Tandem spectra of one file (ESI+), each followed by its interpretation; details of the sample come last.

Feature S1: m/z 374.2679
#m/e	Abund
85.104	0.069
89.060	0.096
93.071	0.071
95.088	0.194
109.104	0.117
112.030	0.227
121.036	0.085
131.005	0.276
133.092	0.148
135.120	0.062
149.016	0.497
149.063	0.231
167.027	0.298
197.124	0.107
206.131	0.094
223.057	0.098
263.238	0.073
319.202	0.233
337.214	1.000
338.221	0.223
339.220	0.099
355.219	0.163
Small ions: 95.088 C7H11+, 93.071 C7H9+, 89.060 C4H9O2+. Eluted at 7.6 min.

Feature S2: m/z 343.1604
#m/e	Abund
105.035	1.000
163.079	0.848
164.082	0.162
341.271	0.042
[M+H]+ of C20H22O5; best candidate, uncertain: Di(propylene glycol) dibenzoate, CC(COCC(C)OC(=O)c1ccccc1)OC(=O)c1ccccc1. Eluted at 8.2 min.

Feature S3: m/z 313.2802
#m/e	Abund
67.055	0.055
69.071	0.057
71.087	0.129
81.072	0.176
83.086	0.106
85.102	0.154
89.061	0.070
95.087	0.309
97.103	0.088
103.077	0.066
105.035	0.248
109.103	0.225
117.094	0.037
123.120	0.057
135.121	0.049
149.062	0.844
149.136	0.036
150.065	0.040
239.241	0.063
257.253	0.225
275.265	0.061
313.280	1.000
Small ions: 109.103 C8H13+, 97.103 C7H13+, 95.087 C7H11+, 89.061 C4H9O2+, 85.102 C6H13+, 83.086 C6H11+, 81.072 C6H9+, 71.087 C5H11+, 69.071 C5H9+. Eluted at 7.8 min.

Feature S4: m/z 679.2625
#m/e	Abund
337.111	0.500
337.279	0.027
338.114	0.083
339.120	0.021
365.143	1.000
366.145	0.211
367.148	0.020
Formula candidates: C33H43O15+ (score 0.40, explains 85%). Eluted at 8.2 min.

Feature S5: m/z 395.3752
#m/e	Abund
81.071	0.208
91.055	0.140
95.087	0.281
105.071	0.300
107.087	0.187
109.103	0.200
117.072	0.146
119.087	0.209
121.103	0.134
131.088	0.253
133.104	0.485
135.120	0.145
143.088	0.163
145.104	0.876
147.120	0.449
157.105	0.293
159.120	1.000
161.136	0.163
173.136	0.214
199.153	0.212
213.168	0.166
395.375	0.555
Small ions: 121.103 C9H13+, 107.087 C8H11+, 95.087 C7H11+, 81.071 C6H9+. Eluted at 7.9 min.

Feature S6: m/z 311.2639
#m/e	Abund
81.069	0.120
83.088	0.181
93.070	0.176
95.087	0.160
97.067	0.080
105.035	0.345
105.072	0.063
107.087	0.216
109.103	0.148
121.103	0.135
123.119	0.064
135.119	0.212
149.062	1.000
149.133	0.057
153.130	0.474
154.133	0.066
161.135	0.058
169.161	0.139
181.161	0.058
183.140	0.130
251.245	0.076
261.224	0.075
Small ions: 169.161 C11H21O+, 109.103 C8H13+, 107.087 C8H11+, 95.087 C7H11+. Eluted at 8.1 min.

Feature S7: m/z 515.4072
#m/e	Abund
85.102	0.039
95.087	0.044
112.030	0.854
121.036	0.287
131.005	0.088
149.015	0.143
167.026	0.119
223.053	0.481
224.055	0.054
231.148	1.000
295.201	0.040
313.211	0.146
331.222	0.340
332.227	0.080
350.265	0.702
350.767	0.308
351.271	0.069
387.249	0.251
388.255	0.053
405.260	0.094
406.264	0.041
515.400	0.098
Formula candidates: C28H55N2O6+ (score 0.16, explains 77%). Eluted at 7.9 min.

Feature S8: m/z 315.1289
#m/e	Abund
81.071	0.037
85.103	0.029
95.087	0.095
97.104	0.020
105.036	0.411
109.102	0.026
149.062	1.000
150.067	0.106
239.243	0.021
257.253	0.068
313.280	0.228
Tentative composition C18H19O5+. Much of the strong signal is not assigned to this ion. Eluted at 7.8 min.

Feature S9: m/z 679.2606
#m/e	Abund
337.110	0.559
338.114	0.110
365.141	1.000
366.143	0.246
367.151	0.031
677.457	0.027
Formula candidates: C33H43O15+ (score 0.30, explains 95%); C31H44NaO15+ (score 0.10, explains 95%). Eluted at 8.7 min.

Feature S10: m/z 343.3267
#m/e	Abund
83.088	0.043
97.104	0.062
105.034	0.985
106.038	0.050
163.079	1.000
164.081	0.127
Tentative composition C21H43O3+. This scan alone may not settle the call. Much of the strong signal is not assigned to this ion. Eluted at 8.5 min.

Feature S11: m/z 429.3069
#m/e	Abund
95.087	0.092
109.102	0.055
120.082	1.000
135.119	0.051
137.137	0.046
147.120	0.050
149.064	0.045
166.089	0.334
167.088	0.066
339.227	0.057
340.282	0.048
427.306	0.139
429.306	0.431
Small ions: 135.119 C10H15+, 109.102 C8H13+, 95.087 C7H11+. Eluted at 8.1 min.

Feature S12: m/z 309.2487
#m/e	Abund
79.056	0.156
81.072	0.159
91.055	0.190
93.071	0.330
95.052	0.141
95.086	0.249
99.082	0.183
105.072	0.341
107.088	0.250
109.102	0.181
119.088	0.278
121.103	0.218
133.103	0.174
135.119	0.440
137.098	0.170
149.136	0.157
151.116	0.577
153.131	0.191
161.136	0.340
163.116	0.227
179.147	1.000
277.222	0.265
Precursor loses CH4O to 277.222. Small ions: 109.102 C8H13+, 107.088 C8H11+, 95.086 C7H11+, 93.071 C7H9+, 81.072 C6H9+, 79.056 C6H7+. Eluted at 7.7 min.

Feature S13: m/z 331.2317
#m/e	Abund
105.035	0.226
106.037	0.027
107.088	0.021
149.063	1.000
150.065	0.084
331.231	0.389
Formula candidates: C18H35O3S+ (score 0.27, explains 65%). Eluted at 7.7 min.

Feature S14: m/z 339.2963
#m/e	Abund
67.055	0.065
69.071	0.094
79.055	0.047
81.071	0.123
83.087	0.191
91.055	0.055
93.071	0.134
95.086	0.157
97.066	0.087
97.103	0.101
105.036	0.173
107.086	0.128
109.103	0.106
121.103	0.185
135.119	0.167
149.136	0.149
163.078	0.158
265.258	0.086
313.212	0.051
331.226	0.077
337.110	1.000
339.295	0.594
Small ions: 121.103 C9H13+, 109.103 C8H13+, 107.086 C8H11+, 97.103 C7H13+, 93.071 C7H9+, 83.087 C6H11+, 81.071 C6H9+, 69.071 C5H9+, 67.055 C5H7+. Eluted at 8.0 min.

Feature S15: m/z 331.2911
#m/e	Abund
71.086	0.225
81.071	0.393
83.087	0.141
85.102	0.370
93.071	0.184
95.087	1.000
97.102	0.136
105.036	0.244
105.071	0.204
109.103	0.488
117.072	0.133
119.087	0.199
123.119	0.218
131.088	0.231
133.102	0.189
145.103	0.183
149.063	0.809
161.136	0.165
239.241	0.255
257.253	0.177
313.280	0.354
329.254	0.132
Precursor loses H2O to 313.280. Small ions: 109.103 C8H13+, 97.102 C7H13+, 95.087 C7H11+, 93.071 C7H9+, 85.102 C6H13+, 83.087 C6H11+, 81.071 C6H9+, 71.086 C5H11+. Eluted at 7.9 min.

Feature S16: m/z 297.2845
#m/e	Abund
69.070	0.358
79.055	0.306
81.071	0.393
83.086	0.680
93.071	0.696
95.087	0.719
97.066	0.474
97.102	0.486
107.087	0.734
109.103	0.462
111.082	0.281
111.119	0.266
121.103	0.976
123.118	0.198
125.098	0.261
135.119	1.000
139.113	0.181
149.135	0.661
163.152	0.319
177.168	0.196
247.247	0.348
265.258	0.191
Precursor loses CH4O to 265.258. Small ions: 97.102 C7H13+, 95.087 C7H11+, 93.071 C7H9+, 83.086 C6H11+, 81.071 C6H9+, 79.055 C6H7+, 69.070 C5H9+. Eluted at 8.2 min.

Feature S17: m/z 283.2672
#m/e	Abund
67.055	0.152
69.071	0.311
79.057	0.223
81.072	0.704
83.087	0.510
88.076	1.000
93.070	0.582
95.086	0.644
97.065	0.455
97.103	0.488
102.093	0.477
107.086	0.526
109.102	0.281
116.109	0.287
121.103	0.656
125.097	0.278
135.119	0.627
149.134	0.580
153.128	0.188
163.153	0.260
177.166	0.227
C18H35O2+; most likely C18H34O2 as [M+H]+. No structure assigned. Eluted at 8.5 min.
Peaks:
153.128 C10H17O+
149.134 C11H17+
125.097 C8H13O+
121.103 C9H13+
109.102 C8H13+
107.086 C8H11+
97.103 C7H13+
97.065 C6H9O+
95.086 C7H11+
93.070 C7H9+
83.087 C6H11+
81.072 C6H9+
69.071 C5H9+
67.055 C5H7+

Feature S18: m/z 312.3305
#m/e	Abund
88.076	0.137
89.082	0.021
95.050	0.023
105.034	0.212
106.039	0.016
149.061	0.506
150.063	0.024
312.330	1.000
Ion formula C20H42NO+; adduct and structure open. This scan alone may not settle the call. Eluted at 8.9 min.

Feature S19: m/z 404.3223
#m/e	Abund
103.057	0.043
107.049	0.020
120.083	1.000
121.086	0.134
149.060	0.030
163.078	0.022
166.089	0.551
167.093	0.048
Likely Phe-C16:0, CCCCCCCCCCCCCCCC(=O)NC(Cc1ccccc1)C(=O)O or a close isomer (C25H41NO3, [M+H]+). Class: Carboxylic acids and derivatives. Eluted at 8.3 min.
Peaks:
120.083 C8H10N+
Chance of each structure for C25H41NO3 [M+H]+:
Phe-C16:0, CCCCCCCCCCCCCCCC(=O)NC(Cc1ccccc1)C(=O)O (0.83)
none of these (0.17)

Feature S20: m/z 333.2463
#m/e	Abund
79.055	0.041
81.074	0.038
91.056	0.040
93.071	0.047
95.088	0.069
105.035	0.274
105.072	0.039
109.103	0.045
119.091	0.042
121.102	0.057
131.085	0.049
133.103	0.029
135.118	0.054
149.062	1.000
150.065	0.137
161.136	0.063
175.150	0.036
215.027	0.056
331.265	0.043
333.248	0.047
Tentative composition C21H33O3+. This scan alone may not settle the call. Much of the strong signal is not assigned to this ion. Eluted at 8.2 min.

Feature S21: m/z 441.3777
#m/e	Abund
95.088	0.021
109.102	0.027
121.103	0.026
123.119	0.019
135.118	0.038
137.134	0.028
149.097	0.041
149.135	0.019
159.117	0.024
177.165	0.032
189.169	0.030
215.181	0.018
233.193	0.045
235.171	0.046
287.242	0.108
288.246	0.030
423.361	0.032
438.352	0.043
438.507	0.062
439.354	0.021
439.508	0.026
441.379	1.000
C30H49O2+; most likely C30H48O2 as [M+H]+. No structure assigned. This scan alone may not settle the call. Eluted at 8.9 min.
Peaks:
441.379 C30H49O2+ precursor
423.361 C30H47O+
235.171 C15H23O2+
233.193 C16H25O+
215.181 C16H23+
177.165 C13H21+
159.117 C12H15+
149.097 C10H13O+
137.134 C10H17+
135.118 C10H15+
123.119 C9H15+
121.103 C9H13+
109.102 C8H13+
Chance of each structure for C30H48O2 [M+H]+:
11-oxo-alpha-amyrin, CC1CCC2(C)CCC3(C)C(=CC(=O)C4C5(C)CCC(O)C(C)(C)C5CCC43C)C2C1C (0.12)
11-oxo-beta-amyrin, CC1(C)CCC2(C)CCC3(C)C(=CC(=O)C4C5(C)CCC(O)C(C)(C)C5CCC43C)C2C1 (0.10)
none of these (0.78)

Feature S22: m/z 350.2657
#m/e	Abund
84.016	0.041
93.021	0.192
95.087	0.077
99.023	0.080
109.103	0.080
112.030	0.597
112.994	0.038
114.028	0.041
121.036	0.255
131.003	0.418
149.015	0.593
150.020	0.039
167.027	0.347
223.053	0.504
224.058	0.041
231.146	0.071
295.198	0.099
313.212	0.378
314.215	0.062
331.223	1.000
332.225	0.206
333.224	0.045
Small ions: 109.103 C8H13+, 95.087 C7H11+. Eluted at 7.9 min.

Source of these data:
Organism or sample type: Homo sapiens
Mass spectrometer: maXis
Preparation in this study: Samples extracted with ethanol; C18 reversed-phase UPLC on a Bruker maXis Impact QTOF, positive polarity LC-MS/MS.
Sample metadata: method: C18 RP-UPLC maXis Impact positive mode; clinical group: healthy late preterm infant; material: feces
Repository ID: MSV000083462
